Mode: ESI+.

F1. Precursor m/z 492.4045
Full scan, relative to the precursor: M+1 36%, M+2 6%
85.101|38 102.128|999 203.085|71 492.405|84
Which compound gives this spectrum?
Best ion formula, uncertain: C30H54NO4+. This scan alone may not settle the call. Retention 10.5 min. Energy setting: 21.

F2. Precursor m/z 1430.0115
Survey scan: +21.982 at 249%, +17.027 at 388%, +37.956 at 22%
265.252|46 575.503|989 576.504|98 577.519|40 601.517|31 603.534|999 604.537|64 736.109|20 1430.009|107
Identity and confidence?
The ion is C79H147O17P2+. This scan alone may not settle the call. Some main peaks are unassigned, so the spectrum may be mixed. Retention 10.6 min. Energy setting: 21.

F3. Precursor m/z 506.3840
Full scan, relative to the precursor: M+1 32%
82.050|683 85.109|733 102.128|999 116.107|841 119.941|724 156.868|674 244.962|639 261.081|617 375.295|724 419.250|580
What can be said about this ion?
Best ion formula, uncertain: C30H52NO5+. Some main peaks are unassigned, so the spectrum may be mixed. Retention 10.6 min. Energy setting: 21.

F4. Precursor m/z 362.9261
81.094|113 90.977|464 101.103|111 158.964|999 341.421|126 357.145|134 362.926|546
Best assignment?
Likely salt cluster ion: C5HO6F6Na4+. This scan alone may not settle the call. Retention 10.6 min. Energy setting: 21.

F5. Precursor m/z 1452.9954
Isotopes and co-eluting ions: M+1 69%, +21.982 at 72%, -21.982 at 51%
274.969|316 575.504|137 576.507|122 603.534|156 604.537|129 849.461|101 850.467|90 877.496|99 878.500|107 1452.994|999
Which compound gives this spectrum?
Best ion formula, uncertain: C79H146NaO17P2+. The selected precursor is its M+1 isotope peak. Retention 10.6 min. Energy setting: 21.

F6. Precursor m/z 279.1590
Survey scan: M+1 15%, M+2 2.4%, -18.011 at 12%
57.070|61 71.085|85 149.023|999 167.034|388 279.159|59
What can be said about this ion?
Tentatively MEHP, CCCCC(CC)COC(=O)c1ccccc1C(=O)O (C16H22O4, [M+H]+). Likely class: Benzene and substituted derivatives. Retention 10.6 min. Energy setting: 21.
Chance of each structure for C16H22O4 [M+H]+: 0.67 MEHP, CCCCC(CC)COC(=O)c1ccccc1C(=O)O | 0.04 Octyl hydrogen phthalate, CCCCCCCCOC(=O)c1ccccc1C(=O)O | 0.29 not listed

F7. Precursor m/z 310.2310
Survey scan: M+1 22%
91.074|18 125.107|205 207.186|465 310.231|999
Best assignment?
Tentatively N,N'-dicyclohexylthiomorpholine-4-carboximidamide, C1CCC(N=C(NC2CCCCC2)N2CCSCC2)CC1 (C17H31N3S, [M+H]+). This scan alone may not settle the call. Retention 10.5 min. Energy setting: 21.
Chance of each structure for C17H31N3S [M+H]+: 0.52 N,N'-dicyclohexylthiomorpholine-4-carboximidamide, C1CCC(N=C(NC2CCCCC2)N2CCSCC2)CC1 | 0.48 not listed

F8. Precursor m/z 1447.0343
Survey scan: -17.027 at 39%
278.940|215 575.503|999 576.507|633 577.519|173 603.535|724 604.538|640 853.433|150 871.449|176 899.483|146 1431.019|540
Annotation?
Best ion formula, uncertain: C79H150NO17P2+. Some main peaks are unassigned, so the spectrum may be mixed. Retention 10.5 min. Energy setting: 21.

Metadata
Source: Homo sapiens; human cytomegalovirus
Mass spectrometer: Thermo Orbitrap Exploris 240
Preparation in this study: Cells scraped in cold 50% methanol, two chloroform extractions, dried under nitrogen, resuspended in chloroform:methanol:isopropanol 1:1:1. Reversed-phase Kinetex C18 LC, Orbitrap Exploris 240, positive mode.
Sample: strain: primary human foreskin fibroblasts (HFF); time: 72 hours post infection; method: positive mode, reversed phase C18; material: cultured primary fibroblast cells; treatment: HCMV infection with vehicle (water)
Project: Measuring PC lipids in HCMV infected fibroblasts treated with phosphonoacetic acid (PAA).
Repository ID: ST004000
